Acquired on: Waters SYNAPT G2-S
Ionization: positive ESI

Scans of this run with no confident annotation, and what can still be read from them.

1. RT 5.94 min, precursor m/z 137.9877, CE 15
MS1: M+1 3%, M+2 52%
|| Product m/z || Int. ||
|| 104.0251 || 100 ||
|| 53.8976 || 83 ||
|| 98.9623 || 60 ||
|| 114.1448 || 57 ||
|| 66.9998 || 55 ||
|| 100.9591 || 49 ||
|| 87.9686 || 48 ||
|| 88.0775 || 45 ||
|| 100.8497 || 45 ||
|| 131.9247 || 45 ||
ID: Reads as inorganic or metal-containing ion. A better scan would help confirm this. Estimated probability 0.78.

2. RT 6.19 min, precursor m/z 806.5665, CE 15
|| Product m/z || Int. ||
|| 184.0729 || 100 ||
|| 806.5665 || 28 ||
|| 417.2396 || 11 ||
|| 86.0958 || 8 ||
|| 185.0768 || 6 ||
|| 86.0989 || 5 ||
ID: Likely formula C46H80NO8P ([M+H]+, ion C46H81NO8P+). Class: Glycerophospholipids. Estimated probability 0.96. The spectrum may be mixed.
Fragment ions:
  86.0958 C5H12N+
  184.0729 C5H15NO4P+
  417.2396 C21H38O6P+
  806.5665 C46H81NO8P+ precursor

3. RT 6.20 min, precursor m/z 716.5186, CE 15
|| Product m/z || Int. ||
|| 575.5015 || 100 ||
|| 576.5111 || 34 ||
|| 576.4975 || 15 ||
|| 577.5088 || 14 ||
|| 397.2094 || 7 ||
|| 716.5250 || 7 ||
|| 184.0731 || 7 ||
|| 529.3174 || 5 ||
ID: The ion is C39H75NO8P+. The spectrum may be mixed.

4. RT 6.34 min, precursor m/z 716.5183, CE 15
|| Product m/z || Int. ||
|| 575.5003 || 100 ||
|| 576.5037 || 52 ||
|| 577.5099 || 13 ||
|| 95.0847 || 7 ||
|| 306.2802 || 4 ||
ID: The ion is C39H75NO8P+. A better scan would help confirm this. The spectrum may be mixed.

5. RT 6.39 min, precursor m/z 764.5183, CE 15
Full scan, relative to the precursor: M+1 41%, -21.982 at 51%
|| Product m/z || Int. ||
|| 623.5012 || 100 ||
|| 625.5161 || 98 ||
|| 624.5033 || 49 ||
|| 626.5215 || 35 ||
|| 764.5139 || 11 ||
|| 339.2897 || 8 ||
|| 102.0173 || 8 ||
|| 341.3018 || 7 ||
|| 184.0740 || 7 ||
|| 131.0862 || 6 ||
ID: The ion is C43H75NO8P+.

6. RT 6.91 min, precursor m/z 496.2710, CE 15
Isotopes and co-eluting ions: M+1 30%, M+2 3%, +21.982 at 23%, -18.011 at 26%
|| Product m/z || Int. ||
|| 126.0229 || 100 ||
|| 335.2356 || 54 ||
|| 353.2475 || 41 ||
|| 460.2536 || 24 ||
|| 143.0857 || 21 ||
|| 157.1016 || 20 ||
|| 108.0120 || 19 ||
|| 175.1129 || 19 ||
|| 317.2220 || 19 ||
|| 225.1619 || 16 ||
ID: Likely formula C26H41NO6S ([M+H]+, ion C26H42NO6S+). Class: Steroids and steroid derivatives. Estimated probability 0.80.
Fragment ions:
  108.0120 C2H6NO2S+
  126.0229 C2H8NO3S+
  143.0857 C11H11+
  157.1016 C12H13+
  175.1129 C12H15O+
  353.2475 C24H33O2+
  460.2536 C26H38NO4S+ (2 H2O lost)

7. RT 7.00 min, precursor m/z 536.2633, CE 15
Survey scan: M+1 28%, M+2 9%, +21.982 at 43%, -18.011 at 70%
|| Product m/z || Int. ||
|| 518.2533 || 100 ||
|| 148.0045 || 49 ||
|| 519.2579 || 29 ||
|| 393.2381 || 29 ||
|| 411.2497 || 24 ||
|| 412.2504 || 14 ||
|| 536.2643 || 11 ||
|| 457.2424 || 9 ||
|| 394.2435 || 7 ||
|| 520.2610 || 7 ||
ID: Ion formula probably C26H43NNaO7S+. The call may need more than this one scan.

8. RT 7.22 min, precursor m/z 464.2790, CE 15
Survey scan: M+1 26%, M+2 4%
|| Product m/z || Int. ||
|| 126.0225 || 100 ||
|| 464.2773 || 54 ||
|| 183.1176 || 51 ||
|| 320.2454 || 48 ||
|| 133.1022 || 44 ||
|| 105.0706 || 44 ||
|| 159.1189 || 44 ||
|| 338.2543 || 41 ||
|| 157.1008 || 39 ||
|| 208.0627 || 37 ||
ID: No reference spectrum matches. No confident formula.

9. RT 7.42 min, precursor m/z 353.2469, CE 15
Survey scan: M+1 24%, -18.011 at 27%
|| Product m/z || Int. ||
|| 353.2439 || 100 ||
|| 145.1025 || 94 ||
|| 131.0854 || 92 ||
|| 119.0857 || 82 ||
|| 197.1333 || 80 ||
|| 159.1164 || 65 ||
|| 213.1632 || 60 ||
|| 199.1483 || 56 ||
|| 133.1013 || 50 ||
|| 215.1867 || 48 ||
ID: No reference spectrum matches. No confident formula.

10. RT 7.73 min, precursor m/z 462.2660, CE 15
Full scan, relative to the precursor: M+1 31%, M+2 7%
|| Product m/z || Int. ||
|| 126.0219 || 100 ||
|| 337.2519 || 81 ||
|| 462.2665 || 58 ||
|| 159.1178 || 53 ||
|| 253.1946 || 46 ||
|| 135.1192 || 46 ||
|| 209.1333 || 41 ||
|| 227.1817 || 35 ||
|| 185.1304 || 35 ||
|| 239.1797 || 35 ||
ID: Ion formula probably C26H40NO4S+. A better scan would help confirm this. Estimated probability 0.78.
Fragment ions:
  126.0219 C2H8NO3S+
  159.1178 C12H15+
  209.1333 C16H17+
  239.1797 C18H23+
  253.1946 C19H25+
  462.2665 C26H40NO4S+ precursor

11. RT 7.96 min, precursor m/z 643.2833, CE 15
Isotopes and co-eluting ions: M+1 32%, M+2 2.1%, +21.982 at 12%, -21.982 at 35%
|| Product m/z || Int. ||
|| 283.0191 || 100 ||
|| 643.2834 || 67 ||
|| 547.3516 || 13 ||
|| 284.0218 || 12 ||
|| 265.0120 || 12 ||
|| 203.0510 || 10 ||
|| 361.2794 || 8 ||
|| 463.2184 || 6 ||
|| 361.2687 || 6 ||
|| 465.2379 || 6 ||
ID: Tentatively the lipid LPI 20:4 (C29H49O12P, [M+Na]+). Estimated probability 0.63.
Fragment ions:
  283.0191 C6H13NaO9P+
  465.2379 C23H39NaO6P+
  643.2834 C29H49NaO12P+ precursor

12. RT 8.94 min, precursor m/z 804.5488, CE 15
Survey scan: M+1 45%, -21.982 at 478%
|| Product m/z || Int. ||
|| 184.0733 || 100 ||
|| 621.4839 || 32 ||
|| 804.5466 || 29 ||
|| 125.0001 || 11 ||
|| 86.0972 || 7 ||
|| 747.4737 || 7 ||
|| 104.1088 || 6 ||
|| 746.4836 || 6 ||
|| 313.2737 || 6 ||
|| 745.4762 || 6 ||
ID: Likely formula C46H78NO8P ([M+H]+, ion C46H79NO8P+). Class: Glycerophospholipids. Estimated probability 0.76.
Fragment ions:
  86.0972 C5H12N+
  125.0001 C2H6O4P+
  184.0733 C5H15NO4P+
  313.2737 C19H37O3+
  804.5466 C46H79NO8P+ precursor

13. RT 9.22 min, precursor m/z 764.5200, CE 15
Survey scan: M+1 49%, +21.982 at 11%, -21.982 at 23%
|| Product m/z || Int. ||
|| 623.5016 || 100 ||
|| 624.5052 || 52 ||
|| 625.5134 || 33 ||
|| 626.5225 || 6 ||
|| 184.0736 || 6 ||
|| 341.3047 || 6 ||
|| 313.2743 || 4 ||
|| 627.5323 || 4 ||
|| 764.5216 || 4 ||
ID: The ion is C43H75NO8P+.

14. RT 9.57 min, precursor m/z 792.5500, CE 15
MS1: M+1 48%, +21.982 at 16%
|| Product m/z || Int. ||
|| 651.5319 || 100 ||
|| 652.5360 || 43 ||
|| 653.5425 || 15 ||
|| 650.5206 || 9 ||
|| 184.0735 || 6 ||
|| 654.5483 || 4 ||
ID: The ion is C45H79NO8P+.

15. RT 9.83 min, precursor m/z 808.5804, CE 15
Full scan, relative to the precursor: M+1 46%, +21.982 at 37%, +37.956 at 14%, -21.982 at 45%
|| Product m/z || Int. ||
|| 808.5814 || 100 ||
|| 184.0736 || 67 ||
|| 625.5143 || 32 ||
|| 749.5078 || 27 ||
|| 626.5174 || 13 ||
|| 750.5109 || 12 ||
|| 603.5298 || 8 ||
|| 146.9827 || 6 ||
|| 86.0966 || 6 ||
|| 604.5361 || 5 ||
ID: Ion formula probably C44H84NNaO8P+. Class: Glycerophospholipids. A better scan would help confirm this. Estimated probability 0.87.
Fragment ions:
  86.0966 C5H12N+
  146.9827 C2H5NaO4P+
  749.5078 C41H75NaO8P+ (C3H9N lost)
  808.5814 C44H84NNaO8P+ precursor
